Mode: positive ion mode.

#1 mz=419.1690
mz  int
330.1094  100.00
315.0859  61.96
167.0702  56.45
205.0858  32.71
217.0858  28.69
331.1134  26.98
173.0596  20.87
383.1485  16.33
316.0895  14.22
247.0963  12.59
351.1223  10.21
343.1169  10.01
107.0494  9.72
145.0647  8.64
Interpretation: [M+H]+ of C22H26O8; probably syringaresinol, COc1cc(C2OCC3C(c4cc(OC)c(O)c(OC)c4)OCC23)cc(OC)c1O or a near isomer. Eluted at 197 s.
Chance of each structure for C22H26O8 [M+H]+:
- syringaresinol, COc1cc(C2OCC3C(c4cc(OC)c(O)c(OC)c4)OCC23)cc(OC)c1O: 33%
- other: 67%
Peaks:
- 383.1485: C22H23O6+ loss of 2 H2O
- 351.1223: C21H19O5+ loss of CH8O3
- 343.1169: C19H19O6+ loss of C3H8O2
- 330.1094: C18H18O6+•
- 315.0859: C17H15O6+
- 247.0963: C14H15O4+
- 217.0858: C13H13O3+
- 205.0858: C12H13O3+
- 173.0596: C11H9O2+
- 167.0702: C9H11O3+
- 145.0647: C10H9O+
- 107.0494: C7H7O+

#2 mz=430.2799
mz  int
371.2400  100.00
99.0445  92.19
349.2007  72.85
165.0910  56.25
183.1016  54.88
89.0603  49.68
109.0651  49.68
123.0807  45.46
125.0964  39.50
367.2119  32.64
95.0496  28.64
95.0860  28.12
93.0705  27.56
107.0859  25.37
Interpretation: Ion formula C22H40NO7+; adduct and structure open. This scan alone may not settle the call. Eluted at 201 s.
Peaks:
- 367.2119: C20H31O6+ loss of C2H9NO
- 349.2007: C20H29O5+ loss of C2H11NO2
- 183.1016: C10H15O3+
- 165.0910: C10H13O2+
- 109.0651: C7H9O+
- 107.0859: C8H11+
- 99.0445: C5H7O2+
- 95.0860: C7H11+
- 95.0496: C6H7O+
- 93.0705: C7H9+
- 89.0603: C4H9O2+

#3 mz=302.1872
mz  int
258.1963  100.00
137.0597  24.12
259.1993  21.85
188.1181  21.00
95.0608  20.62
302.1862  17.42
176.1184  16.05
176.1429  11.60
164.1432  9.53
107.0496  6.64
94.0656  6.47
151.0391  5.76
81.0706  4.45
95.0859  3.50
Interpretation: Candidate ion formulas, none certain: C17H24N3O2+ (80% of fragment height). Low-mass fragments fit 164.1432 C11H18N+, 107.0496 C7H7O+, 95.0608 C5H7N2+, 94.0656 C6H8N+. Eluted at 196 s.

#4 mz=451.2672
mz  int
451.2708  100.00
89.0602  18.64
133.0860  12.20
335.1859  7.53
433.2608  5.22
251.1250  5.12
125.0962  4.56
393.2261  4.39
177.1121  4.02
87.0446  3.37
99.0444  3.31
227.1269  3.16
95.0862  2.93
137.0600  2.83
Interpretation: Candidate ion formulas, none certain: C25H39O7+ (81% of fragment height). Low-mass fragments fit 133.0860 C6H13O3+, 99.0444 C5H7O2+, 95.0862 C7H11+, 89.0602 C4H9O2+, 87.0446 C4H7O2+. Possible markers: 133.0860 (polyethylene glycol unit), 89.0602 (polyethylene glycol unit). Eluted at 201 s.

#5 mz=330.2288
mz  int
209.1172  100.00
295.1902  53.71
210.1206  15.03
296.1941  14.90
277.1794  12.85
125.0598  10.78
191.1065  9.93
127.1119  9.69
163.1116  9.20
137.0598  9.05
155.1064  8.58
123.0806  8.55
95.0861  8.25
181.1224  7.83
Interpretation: C17H32NO5+; most likely C17H28O5 as [M+NH4]+. No structure assigned. Much of the strong signal is not assigned to this ion. Eluted at 207 s.

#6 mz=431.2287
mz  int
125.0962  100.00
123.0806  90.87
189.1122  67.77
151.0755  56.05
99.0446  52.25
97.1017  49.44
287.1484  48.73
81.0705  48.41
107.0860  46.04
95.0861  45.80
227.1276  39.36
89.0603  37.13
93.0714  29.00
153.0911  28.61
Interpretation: Tentative composition C21H35O9+. Eluted at 208 s.
Peaks:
- 287.1484: C14H23O6+
- 227.1276: C12H19O4+
- 189.1122: C9H17O4+
- 153.0911: C9H13O2+
- 151.0755: C9H11O2+
- 107.0860: C8H11+
- 99.0446: C5H7O2+
- 97.1017: C7H13+
- 95.0861: C7H11+
- 89.0603: C4H9O2+
- 81.0705: C6H9+

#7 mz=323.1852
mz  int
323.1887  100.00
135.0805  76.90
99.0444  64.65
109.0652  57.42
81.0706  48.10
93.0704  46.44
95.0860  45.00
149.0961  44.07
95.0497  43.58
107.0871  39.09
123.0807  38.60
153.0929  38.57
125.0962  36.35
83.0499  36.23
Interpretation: Low-mass fragments fit 149.0961 C10H13O+, 109.0652 C7H9O+, 99.0444 C5H7O2+, 95.0860 C7H11+, 95.0497 C6H7O+, 93.0704 C7H9+, 83.0499 C5H7O+, 81.0706 C6H9+. Eluted at 210 s.

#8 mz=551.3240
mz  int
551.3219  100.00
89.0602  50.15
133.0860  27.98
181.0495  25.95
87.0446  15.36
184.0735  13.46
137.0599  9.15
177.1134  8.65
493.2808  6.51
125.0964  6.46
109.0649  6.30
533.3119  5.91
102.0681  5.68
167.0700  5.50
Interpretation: Low-mass fragments fit 133.0860 C6H13O3+, 109.0649 C7H9O+, 89.0602 C4H9O2+, 87.0446 C4H7O2+. Possible markers: 133.0860 (polyethylene glycol unit), 89.0602 (polyethylene glycol unit). Eluted at 212 s.

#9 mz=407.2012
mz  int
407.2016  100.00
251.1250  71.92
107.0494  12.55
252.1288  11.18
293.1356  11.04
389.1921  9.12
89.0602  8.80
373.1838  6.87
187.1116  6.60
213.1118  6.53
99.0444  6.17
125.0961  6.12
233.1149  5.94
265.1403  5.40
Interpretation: Candidate ion formulas, none certain: C17H31N2O9+ (82% of fragment height). Precursor loses H2O to 389.1921. Low-mass fragments fit 107.0494 C7H7O+, 99.0444 C5H7O2+, 89.0602 C4H9O2+. Eluted at 198 s.

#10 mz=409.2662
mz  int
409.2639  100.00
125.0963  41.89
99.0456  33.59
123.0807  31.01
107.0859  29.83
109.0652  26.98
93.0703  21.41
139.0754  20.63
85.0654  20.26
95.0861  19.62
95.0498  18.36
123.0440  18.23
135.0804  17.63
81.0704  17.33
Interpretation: Low-mass fragments fit 123.0440 C7H7O2+, 109.0652 C7H9O+, 107.0859 C8H11+, 95.0861 C7H11+, 95.0498 C6H7O+, 93.0703 C7H9+, 85.0654 C5H9O+, 81.0704 C6H9+. Eluted at 211 s.

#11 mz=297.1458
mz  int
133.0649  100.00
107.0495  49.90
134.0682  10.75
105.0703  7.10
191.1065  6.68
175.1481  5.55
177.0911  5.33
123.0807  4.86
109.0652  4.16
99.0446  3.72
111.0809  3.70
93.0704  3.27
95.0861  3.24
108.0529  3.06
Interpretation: Tentative composition C17H22NaO3+. This ion alone may not settle the call. Eluted at 205 s.
Peaks:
- 191.1065: C12H15O2+
- 177.0911: C11H13O2+
- 175.1481: C13H19+
- 133.0649: C9H9O+
- 109.0652: C7H9O+
- 107.0495: C7H7O+
- 105.0703: C8H9+

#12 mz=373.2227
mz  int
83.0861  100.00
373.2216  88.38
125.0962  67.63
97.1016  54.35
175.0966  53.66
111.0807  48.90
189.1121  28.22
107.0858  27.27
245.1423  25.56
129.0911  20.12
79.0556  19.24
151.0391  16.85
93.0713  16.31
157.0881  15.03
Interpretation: Tentative composition C19H33O7+. This ion alone may not settle the call. Eluted at 214 s.
Peaks:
- 373.2216: precursor
- 189.1121: C9H17O4+
- 175.0966: C8H15O4+
- 151.0391: C8H7O3+
- 129.0911: C7H13O2+
- 111.0807: C7H11O+
- 107.0858: C8H11+
- 97.1016: C7H13+
- 83.0861: C6H11+

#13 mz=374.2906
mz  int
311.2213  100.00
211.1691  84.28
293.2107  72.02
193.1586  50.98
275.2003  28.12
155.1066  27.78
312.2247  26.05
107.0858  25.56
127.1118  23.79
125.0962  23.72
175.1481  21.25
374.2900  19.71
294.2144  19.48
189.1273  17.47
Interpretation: Tentative composition C20H40NO5+. This scan alone may not settle the call. Eluted at 204 s.
Peaks:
- 374.2900: precursor
- 311.2213: C18H31O4+ loss of C2H9NO
- 293.2107: C18H29O3+ loss of C2H11NO2
- 275.2003: C18H27O2+ loss of C2H13NO3
- 211.1691: C13H23O2+
- 193.1586: C13H21O+
- 189.1273: C13H17O+
- 175.1481: C13H19+
- 155.1066: C9H15O2+
- 127.1118: C8H15O+
- 107.0858: C8H11+

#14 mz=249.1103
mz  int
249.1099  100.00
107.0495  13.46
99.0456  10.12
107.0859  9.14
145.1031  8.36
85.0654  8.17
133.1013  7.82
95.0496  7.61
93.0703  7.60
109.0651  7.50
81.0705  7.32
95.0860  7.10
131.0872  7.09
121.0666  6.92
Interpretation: Ion formula C12H18NaO4+; adduct and structure open. This ion alone may not settle the call. Eluted at 205 s.

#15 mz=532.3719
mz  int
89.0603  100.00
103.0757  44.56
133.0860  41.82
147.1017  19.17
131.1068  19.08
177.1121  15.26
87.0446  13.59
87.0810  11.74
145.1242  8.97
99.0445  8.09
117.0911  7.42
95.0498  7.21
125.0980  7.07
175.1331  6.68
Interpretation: Tentative composition C28H51N3NaO5+. The call may need more than this one scan. Eluted at 204 s.
Peaks:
- 175.1331: C9H19O3+
- 147.1017: C7H15O3+
- 131.1068: C7H15O2+
- 117.0911: C6H13O2+
- 103.0757: C5H11O2+
- 99.0445: C5H7O2+
- 95.0498: C6H7O+
- 87.0810: C5H11O+
- 87.0446: C4H7O2+

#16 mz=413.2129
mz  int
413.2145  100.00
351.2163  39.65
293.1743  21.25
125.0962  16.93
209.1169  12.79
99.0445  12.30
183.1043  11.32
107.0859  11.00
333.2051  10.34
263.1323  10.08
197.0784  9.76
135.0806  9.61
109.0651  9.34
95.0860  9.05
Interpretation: Low-mass fragments fit 109.0651 C7H9O+, 107.0859 C8H11+, 99.0445 C5H7O2+, 95.0860 C7H11+. Eluted at 214 s.

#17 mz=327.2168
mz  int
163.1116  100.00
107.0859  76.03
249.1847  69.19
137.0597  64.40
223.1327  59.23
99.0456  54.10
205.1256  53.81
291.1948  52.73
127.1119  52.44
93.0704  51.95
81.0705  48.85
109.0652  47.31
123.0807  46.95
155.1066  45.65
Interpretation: C18H31O5+; most likely C18H30O5 as [M+H]+. No structure assigned. Eluted at 214 s.
Peaks:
- 249.1847: C16H25O2+ loss of C2H6O3
- 223.1327: C13H19O3+
- 163.1116: C11H15O+
- 155.1066: C9H15O2+
- 137.0597: C8H9O2+
- 127.1119: C8H15O+
- 109.0652: C7H9O+
- 107.0859: C8H11+
- 93.0704: C7H9+
- 81.0705: C6H9+

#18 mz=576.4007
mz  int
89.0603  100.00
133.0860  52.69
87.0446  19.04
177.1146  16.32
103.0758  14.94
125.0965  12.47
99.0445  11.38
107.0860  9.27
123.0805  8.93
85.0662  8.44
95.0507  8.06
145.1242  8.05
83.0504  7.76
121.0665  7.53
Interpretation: Low-mass fragments fit 133.0860 C6H13O3+, 107.0860 C8H11+, 103.0758 C5H11O2+, 99.0445 C5H7O2+, 89.0603 C4H9O2+, 87.0446 C4H7O2+. Possible markers: 133.0860 (polyethylene glycol unit), 89.0603 (polyethylene glycol unit). Eluted at 209 s.

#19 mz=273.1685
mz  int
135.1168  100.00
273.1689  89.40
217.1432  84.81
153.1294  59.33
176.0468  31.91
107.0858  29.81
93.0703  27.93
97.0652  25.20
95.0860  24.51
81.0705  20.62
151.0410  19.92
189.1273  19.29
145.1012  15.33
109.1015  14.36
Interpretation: C14H25O5+; most likely C14H24O5 as [M+H]+. No structure assigned. This scan alone may not settle the call. Eluted at 203 s.
Peaks:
- 273.1689: precursor
- 217.1432: C11H21O4+ loss of C3H4O
- 189.1273: C13H17O+ loss of CH8O4
- 145.1012: C11H13+
- 135.1168: C10H15+
- 109.1015: C8H13+
- 107.0858: C8H11+
- 97.0652: C6H9O+
- 95.0860: C7H11+
- 93.0703: C7H9+
- 81.0705: C6H9+

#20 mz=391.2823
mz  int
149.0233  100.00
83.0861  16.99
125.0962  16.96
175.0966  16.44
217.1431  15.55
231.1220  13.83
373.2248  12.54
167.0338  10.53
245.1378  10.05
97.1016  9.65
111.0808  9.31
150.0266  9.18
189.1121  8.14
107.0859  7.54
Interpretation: Tentative composition C24H39O4+. This scan alone may not settle the call. Eluted at 213 s.
Peaks:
- 217.1431: C11H21O4+
- 189.1121: C9H17O4+
- 175.0966: C8H15O4+
- 167.0338: C8H7O4+
- 149.0233: C8H5O3+
- 111.0808: C7H11O+
- 107.0859: C8H11+
- 97.1016: C7H13+
- 83.0861: C6H11+

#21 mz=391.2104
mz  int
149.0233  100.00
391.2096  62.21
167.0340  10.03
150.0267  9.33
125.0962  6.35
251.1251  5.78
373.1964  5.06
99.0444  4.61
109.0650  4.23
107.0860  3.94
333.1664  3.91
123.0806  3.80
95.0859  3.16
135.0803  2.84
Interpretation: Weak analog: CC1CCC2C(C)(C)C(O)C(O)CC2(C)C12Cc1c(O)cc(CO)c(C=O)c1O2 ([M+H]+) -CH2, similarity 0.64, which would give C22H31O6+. Candidate ion formulas, none certain: C22H31O6+ (80% of fragment height). If C22H31O6+: fragments: 167.0340 C8H7O4+, 149.0233 C8H5O3+, 109.0650 C7H9O+, 99.0444 C5H7O2+. Eluted at 199 s.

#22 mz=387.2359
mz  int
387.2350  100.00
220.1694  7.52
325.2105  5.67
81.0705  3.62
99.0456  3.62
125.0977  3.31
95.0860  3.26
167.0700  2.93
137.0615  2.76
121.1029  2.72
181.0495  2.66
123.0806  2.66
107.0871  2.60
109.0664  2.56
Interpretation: Tentative composition C18H36NaO7+. This ion alone may not settle the call. Eluted at 200 s.

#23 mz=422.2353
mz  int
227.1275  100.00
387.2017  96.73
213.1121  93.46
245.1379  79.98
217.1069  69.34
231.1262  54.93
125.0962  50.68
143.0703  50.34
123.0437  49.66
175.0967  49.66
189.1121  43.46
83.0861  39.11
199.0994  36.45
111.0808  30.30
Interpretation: Low-mass fragments fit 143.0703 C7H11O3+, 111.0808 C7H11O+, 83.0861 C6H11+. Eluted at 213 s.

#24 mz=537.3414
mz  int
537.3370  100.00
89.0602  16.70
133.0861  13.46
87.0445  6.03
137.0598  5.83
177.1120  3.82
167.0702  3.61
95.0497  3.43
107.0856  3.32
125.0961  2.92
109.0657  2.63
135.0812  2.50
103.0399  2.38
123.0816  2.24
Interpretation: Low-mass fragments fit 133.0861 C6H13O3+, 107.0856 C8H11+, 95.0497 C6H7O+, 89.0602 C4H9O2+, 87.0445 C4H7O2+. Possible markers: 133.0861 (polyethylene glycol unit), 89.0602 (polyethylene glycol unit). Eluted at 205 s.

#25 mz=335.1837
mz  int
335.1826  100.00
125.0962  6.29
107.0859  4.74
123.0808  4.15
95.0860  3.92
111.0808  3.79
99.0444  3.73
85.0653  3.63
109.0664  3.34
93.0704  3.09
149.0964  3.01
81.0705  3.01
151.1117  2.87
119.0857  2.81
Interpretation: Tentative composition C17H28NaO5+. This scan alone may not settle the call. Eluted at 205 s.
Peaks:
- 335.1826: precursor
- 151.1117: C10H15O+
- 149.0964: C10H13O+
- 119.0857: C9H11+
- 111.0808: C7H11O+
- 107.0859: C8H11+
- 99.0444: C5H7O2+
- 95.0860: C7H11+
- 93.0704: C7H9+
- 85.0653: C5H9O+
- 81.0705: C6H9+

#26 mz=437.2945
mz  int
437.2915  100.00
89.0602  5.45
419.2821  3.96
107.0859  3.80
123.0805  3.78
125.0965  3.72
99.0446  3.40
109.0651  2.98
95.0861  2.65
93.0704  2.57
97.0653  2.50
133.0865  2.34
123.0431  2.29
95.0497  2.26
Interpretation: Low-mass fragments fit 133.0865 C6H13O3+, 109.0651 C7H9O+, 107.0859 C8H11+, 99.0446 C5H7O2+, 97.0653 C6H9O+, 95.0861 C7H11+, 95.0497 C6H7O+, 93.0704 C7H9+, 89.0602 C4H9O2+. Possible markers: 133.0865 (polyethylene glycol unit), 89.0602 (polyethylene glycol unit). Eluted at 213 s.

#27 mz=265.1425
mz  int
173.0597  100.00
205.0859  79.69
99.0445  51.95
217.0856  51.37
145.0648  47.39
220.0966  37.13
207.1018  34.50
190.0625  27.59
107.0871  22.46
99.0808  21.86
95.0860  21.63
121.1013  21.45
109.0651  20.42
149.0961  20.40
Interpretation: Candidate ion formulas, none certain: C15H21O4+ (69% of fragment height). If C15H21O4+: peaks explained: 217.0856 C13H13O3+, 207.1018 C12H15O3+, 205.0859 C12H13O3+, 149.0961 C10H13O+, 145.0648 C10H9O+, 109.0651 C7H9O+, 99.0808 C6H11O+, 99.0445 C5H7O2+, 95.0860 C7H11+. Eluted at 206 s.

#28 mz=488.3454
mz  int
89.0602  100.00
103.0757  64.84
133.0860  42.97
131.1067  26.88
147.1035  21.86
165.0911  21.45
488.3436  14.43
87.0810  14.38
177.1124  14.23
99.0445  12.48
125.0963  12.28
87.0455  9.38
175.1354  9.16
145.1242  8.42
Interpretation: C22H50NO10+; most likely C22H46O10 as [M+NH4]+. No structure assigned. Eluted at 201 s.
Chance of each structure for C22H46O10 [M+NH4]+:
- CCCOCCOCCOCCOCCOCCOCCOCCOCCOCCOC: 31%
- COCCOCCOCCOCCOCCOCCOCCOCCOCCOC(C)C: 5%
- other: 64%
Peaks:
- 488.3436: precursor
- 177.1124: C8H17O4+
- 165.0911: C10H13O2+
- 133.0860: C6H13O3+
- 131.1067: C7H15O2+
- 103.0757: C5H11O2+
- 99.0445: C5H7O2+
- 89.0602: C4H9O2+
- 87.0810: C5H11O+

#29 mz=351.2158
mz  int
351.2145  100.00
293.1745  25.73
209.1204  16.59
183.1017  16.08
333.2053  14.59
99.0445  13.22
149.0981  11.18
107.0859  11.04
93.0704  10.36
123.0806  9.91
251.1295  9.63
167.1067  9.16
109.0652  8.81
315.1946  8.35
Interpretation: Precursor loses H2O to 333.2053, 2 H2O to 315.1946. Low-mass fragments fit 109.0652 C7H9O+, 107.0859 C8H11+, 99.0445 C5H7O2+, 93.0704 C7H9+. Eluted at 213 s.

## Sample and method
Source given for the study: environmental samples
Mass spectrometer: Q Exactive
Preparation in this study: Swab extracts analysed by LC-MS/MS on a Q Exactive.
Study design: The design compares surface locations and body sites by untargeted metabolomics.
Area: Driver
Material: car surface swab
Title: MS Human habitat Group 3
MassIVE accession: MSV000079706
